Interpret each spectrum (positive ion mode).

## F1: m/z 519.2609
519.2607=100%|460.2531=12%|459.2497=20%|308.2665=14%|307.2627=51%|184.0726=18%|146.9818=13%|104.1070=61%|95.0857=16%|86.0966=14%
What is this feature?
Low-mass fragments fit 104.1070 C5H14NO+, 95.0857 C7H11+, 86.0966 C5H12N+. Observed at 7.9 min.

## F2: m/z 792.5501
733.4762=4%|609.4849=19%|185.0771=7%|184.0734=100%|146.9818=92% = C2H5NaO4P+|95.0854=13% = C7H11+|86.0965=54% = C5H12N+|81.0699=11% = C6H9+|69.0703=4%|67.0547=9% = C5H7+
What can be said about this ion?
Best ion formula, uncertain: C43H80NNaO8P+. Class: Glycerophospholipids. (p = 0.66). Observed at 7.9 min.

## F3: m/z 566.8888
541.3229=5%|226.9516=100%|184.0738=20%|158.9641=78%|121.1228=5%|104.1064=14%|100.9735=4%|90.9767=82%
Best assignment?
Reads as inorganic or metal-containing ion. (p = 0.80). Observed at 8.0 min.

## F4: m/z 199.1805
199.1808=19% = C11H23N2O+ precursor|158.9625=5%|158.1541=100% = C9H20NO+ (loss of C2H3N)|146.9608=14%|128.9507=13%|117.9594=12%|102.0914=11% = C5H12NO+ (loss of C6H11N)|100.0756=20% = C5H10NO+ (loss of C6H13N)|90.9767=45%|74.0967=52% = C4H12N+ (loss of C7H11NO)
Annotation?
Best ion formula, uncertain: C11H23N2O+. (p = 0.64). Observed at 8.2 min.

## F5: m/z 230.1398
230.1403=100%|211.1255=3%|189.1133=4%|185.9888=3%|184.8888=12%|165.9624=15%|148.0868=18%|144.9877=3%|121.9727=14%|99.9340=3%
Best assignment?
Best ion formula, uncertain: C12H16N5+. Another ion of the same compound would help confirm this. Observed at 8.0 min.

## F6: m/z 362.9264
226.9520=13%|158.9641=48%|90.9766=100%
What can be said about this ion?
Reads as salt cluster ion (C5H5O10Na6+). (p = 0.94). Observed at 8.2 min.

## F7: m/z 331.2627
331.2630=100% = C22H35O2+ precursor|161.1325=27% = C12H17+ (loss of C10H18O2)|135.1170=26% = C10H15+ (loss of C12H20O2)|133.1012=31% = C10H13+ (loss of C12H22O2)|121.1013=32% = C9H13+|119.0855=31% = C9H11+|109.1012=25% = C8H13+|95.0855=36% = C7H11+|81.0701=43% = C6H9+|67.0546=28% = C5H7+
What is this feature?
Tentatively the lipid FA 22:4;O (C22H36O3, [M+H-H2O]+). (p = 0.84). Observed at 8.0 min.

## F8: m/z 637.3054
637.3055=25% = C33H51O8P2+ precursor|581.2433=100% = C29H43O8P2+ (loss of C4H8)|525.1804=53% = C25H35O8P2+ (loss of C8H16)|469.1179=19% = C21H27O8P2+ (loss of C12H24)|393.0866=42% = C15H23O8P2+|337.0236=91% = C11H15O8P2+|239.0468=17% = C11H12O4P+|147.1169=42% = C11H15+|83.0493=32% = C5H7O+|57.0704=56% = C4H9+
Which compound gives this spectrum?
Best ion formula, uncertain: C33H51O8P2+. (p = 0.66). Observed at 8.1 min.
Ranked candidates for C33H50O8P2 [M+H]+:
  CC(C)(C)c1ccc(OP2(=O)OCC3(CO2)COP(=O)(Oc2ccc(C(C)(C)C)cc2C(C)(C)C)OC3)c(C(C)(C)C)c1, p=49%
  something else, p=51%

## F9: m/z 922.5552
747.3040=5%|672.4984=6%|671.5029=26%|184.0735=8%|164.9912=5%|146.9818=100% = C2H5NaO4P+|95.0858=7% = C7H11+|86.0964=77% = C5H12N+|69.0700=4% = C5H9+|67.0546=5% = C5H7+
Identity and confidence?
Best ion formula, uncertain: C51H82NNaO10P+. Another ion of the same compound would help confirm this. (p = 0.73). Observed at 8.0 min.

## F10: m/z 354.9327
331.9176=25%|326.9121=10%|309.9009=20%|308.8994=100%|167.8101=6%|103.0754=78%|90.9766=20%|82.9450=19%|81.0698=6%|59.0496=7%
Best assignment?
Reads as inorganic or metal-containing ion. (p = 0.80). Observed at 8.1 min.

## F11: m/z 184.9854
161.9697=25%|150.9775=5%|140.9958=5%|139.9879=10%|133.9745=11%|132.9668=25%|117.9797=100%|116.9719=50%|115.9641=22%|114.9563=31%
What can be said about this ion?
Reads as inorganic or metal-containing ion. (p = 0.80). Observed at 8.2 min.

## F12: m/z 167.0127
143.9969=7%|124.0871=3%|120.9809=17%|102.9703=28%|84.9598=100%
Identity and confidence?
Reads as inorganic or metal-containing ion. (p = 0.80). Observed at 8.0 min.

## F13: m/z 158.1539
158.1540=100% = C9H20NO+ precursor|146.9613=1%|135.9702=2%|128.9506=1%|117.9595=4%|112.1120=1%|102.0913=38% = C5H12NO+ (loss of C4H8)|90.9766=21%|64.9778=2%|57.0703=9% = C4H9+ (loss of C5H11NO)
Annotation?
C9H20NO+; most likely C9H19NO as [M+H]+. No structure assigned. (p = 0.89). Observed at 8.2 min.

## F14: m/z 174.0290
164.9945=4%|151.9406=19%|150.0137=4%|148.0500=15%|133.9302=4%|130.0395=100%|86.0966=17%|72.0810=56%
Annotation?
Precursor loses CO2 to 130.0395. Low-mass fragments fit 130.0395 C7H4N3+. Observed at 8.0 min.

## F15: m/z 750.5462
184.0735=100% = C5H15NO4P+|146.9819=24%|95.0853=27% = C7H11+|86.0966=32% = C5H12N+|85.1014=25% = C6H13+|79.0544=26% = C6H7+|71.0857=52% = C5H11+|67.0547=13% = C5H7+|57.0703=59% = C4H9+|57.0339=14% = C3H5O+
Best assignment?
Best ion formula, uncertain: C43H77NO7P+. Class: Glycerophospholipids. (p = 0.82). Observed at 7.9 min.

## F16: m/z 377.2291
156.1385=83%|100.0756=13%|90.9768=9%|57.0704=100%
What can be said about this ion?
Low-mass fragments fit 156.1385 C9H18NO+, 100.0756 C5H10NO+, 57.0704 C4H9+. Formula candidates: C17H33N2O7+, score 0.16. Observed at 8.2 min.

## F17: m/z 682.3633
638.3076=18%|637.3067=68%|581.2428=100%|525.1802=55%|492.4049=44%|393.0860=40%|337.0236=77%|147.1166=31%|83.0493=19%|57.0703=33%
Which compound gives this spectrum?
Precursor loses C2H7N to 637.3067. Low-mass fragments fit 147.1166 C11H15+, 83.0493 C5H7O+, 57.0703 C4H9+. Formula candidates: C35H58NO8P2+, score 0.18. Observed at 8.1 min.

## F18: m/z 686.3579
669.3314=53% = C34H55O9P2+ (loss of NH3)|613.2687=34% = C30H47O9P2+ (loss of C4H11N)|557.2070=21% = C26H39O9P2+ (loss of C8H19N)|369.1828=81% = C19H30O5P+|313.1198=43% = C15H22O5P+|283.1089=15% = C14H20O4P+|227.0469=15% = C10H12O4P+|189.0314=31% = C7H10O4P+|181.0259=100% = C5H10O5P+|83.0493=62% = C5H7O+
What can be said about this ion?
C34H58NO9P2+; most likely C34H54O9P2 as [M+NH4]+. No structure assigned. (p = 0.78). Observed at 8.0 min.

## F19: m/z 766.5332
766.5422=4% = C41H78NNaO8P+ precursor|583.4743=16% = C38H63O4+ (loss of C3H15NNaO4P)|184.0734=100%|146.9818=60% = C2H5NaO4P+|124.9997=4%|95.0856=7% = C7H11+|86.0966=37% = C5H12N+|81.0701=10% = C6H9+|67.0547=7% = C5H7+|57.0705=4%
What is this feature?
Best ion formula, uncertain: C41H78NNaO8P+. Class: Glycerophospholipids. (p = 0.77). Observed at 8.0 min.

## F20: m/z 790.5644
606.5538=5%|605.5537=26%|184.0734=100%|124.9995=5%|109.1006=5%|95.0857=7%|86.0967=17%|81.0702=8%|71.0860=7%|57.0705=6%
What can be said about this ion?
Low-mass fragments fit 95.0857 C7H11+, 86.0967 C5H12N+, 81.0702 C6H9+, 71.0860 C5H11+. Observed at 8.0 min.

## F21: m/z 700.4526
700.4498=7% = C35H68NNaO9P+ precursor|642.3818=5%|641.3824=46%|518.3885=19%|517.3863=98% = C30H54NaO5+ (loss of C5H14NO4P)|184.0735=100%|146.9819=73% = C2H5NaO4P+|109.1013=14% = C8H13+|86.0965=79% = C5H12N+|71.0732=7%
Identity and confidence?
Best ion formula, uncertain: C35H68NNaO9P+. (p = 0.62). Observed at 8.0 min.

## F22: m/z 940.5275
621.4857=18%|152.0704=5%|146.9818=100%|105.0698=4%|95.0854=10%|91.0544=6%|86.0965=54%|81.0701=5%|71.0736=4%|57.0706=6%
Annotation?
Low-mass fragments fit 95.0854 C7H11+, 91.0544 C7H7+, 86.0965 C5H12N+, 81.0701 C6H9+. Observed at 8.2 min.

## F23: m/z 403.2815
403.2807=65% = C23H40NaO4+ precursor|386.2749=6%|385.2718=100% = C23H38NaO3+ (loss of H2O)|281.2953=11%|184.0735=6%|171.1380=5% = C10H19O2+|165.1026=13%|148.0759=42%|129.0183=11% = C5H5O4+|90.9769=5%
What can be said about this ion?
Best ion formula, uncertain: C23H40NaO4+. A better scan would help confirm this. (p = 0.72). Observed at 8.0 min.

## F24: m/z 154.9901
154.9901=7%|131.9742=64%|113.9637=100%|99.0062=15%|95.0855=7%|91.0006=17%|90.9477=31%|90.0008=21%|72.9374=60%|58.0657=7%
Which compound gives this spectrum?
Reads as inorganic or metal-containing ion. (p = 0.80). Observed at 8.2 min.

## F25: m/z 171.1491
171.1492=100% = C9H19N2O+ precursor|148.9770=6%|130.0610=11%|106.9630=2%|89.0710=74% = C3H9N2O+ (loss of C6H10)|88.9525=12%|83.0857=11% = C6H11+ (loss of C3H8N2O)|72.0447=52% = C3H6NO+ (loss of C6H13N)|62.9821=3%|55.0548=4% = C4H7+ (loss of C5H12N2O)
Annotation?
[M+H]+ of C9H18N2O; best candidate, uncertain: 3-Cyclohexyl-1,1-dimethylurea, CN(C)C(=O)NC1CCCCC1. (p = 0.55). Observed at 8.2 min.
Ranked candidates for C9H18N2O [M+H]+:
  3-Cyclohexyl-1,1-dimethylurea, CN(C)C(=O)NC1CCCCC1, p=55%
  something else, p=45%

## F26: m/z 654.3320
637.3058=67% = C33H51O8P2+ (loss of NH3)|582.2465=15%|581.2433=100% = C29H43O8P2+ (loss of C4H11N)|525.1802=52% = C25H35O8P2+ (loss of C8H19N)|469.1176=18% = C21H27O8P2+ (loss of C12H27N)|393.0864=38% = C15H23O8P2+|337.0234=74% = C11H15O8P2+|147.1169=33% = C11H15+|83.0493=19% = C5H7O+|57.0704=43% = C4H9+
Identity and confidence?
[M+NH4]+ of C33H50O8P2; best candidate, uncertain: CC(C)(C)c1ccc(OP2(=O)OCC3(CO2)COP(=O)(Oc2ccc(C(C)(C)C)cc2C(C)(C)C)OC3)c(C(C)(C)C)c1. (p = 0.64). Observed at 8.1 min.
Ranked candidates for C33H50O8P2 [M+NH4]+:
  CC(C)(C)c1ccc(OP2(=O)OCC3(CO2)COP(=O)(Oc2ccc(C(C)(C)C)cc2C(C)(C)C)OC3)c(C(C)(C)C)c1, p=64%
  something else, p=36%

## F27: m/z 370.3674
370.3679=36% = C23H48NO2+ precursor|312.2972=11%|311.2939=100% = C20H39O2+ (loss of C3H9N)|184.8898=4%|124.0866=4%|120.0570=4%|90.9763=4%|80.9479=4%|57.0705=3%
Which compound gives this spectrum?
Best ion formula, uncertain: C23H48NO2+. A better scan would help confirm this. (p = 0.78). Observed at 8.0 min.
Ranked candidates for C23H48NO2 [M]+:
  Choline stearate, CCCCCCCCCCCCCCCCCC(=O)OCC[N+](C)(C)C, p=15%
  something else, p=85%

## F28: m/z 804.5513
745.4780=8% = C41H71NaO8P+ (loss of C3H9N)|621.4857=29%|313.2732=6% = C19H37O3+|184.0733=41%|146.9818=100% = C2H5NaO4P+|95.0855=8% = C7H11+|86.0965=67% = C5H12N+|81.0700=7% = C6H9+|71.0858=6% = C5H11+|57.0703=8% = C4H9+
What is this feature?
C44H80NNaO8P+; most likely C44H80NO8P as [M+Na]+. No structure assigned. (p = 0.75). Observed at 8.2 min.

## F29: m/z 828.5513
769.4785=7% = C43H71NaO8P+ (loss of C3H9N)|646.4898=8%|645.4862=30%|146.9818=100% = C2H5NaO4P+|95.0856=8% = C7H11+|91.0542=7% = C7H7+|86.0965=66% = C5H12N+|81.0700=7% = C6H9+|71.0858=7% = C5H11+|57.0704=7% = C4H9+
Identity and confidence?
C46H80NNaO8P+; most likely C46H80NO8P as [M+Na]+. No structure assigned. Class: Glycerophospholipids. (p = 0.83). Observed at 8.0 min.

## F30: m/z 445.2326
445.2329=81% = C20H39NaO7P+ precursor|374.2154=13%|373.2116=100% = C17H35NaO5P+ (loss of C3H4O2)
Annotation?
Best ion formula, uncertain: C20H39NaO7P+. A better scan would help confirm this. (p = 0.70). Observed at 8.0 min.
